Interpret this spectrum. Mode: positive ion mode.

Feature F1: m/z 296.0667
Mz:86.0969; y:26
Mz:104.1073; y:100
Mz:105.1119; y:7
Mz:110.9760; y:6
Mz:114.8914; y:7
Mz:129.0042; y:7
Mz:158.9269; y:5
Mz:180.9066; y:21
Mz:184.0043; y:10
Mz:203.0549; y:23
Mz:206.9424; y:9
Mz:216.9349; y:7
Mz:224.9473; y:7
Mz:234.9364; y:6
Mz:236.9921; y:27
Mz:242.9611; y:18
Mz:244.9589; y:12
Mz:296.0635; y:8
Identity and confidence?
[M+K]+ of C8H20NO6P; best candidate, uncertain: Glycero-3-phosphocholine, C[N+](C)(C)CCOP(=O)([O-])OCC(O)CO. Estimated probability 0.58. Elutes at 14 s.
Structure candidates for C8H20NO6P [M+K]+, most likely first: Glycero-3-phosphocholine, C[N+](C)(C)CCOP(=O)([O-])OCC(O)CO 0.58; other 0.42
Annotated peaks: 104.1073 C5H14NO+; 86.0969 C5H12N+

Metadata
Species: Mus musculus
Acquired on: maXis
Preparation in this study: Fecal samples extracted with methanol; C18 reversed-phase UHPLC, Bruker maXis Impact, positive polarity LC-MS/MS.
Extract: methanol
Material: feces
Method: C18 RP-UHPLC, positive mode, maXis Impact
Dataset: SEED Mouse Fecal
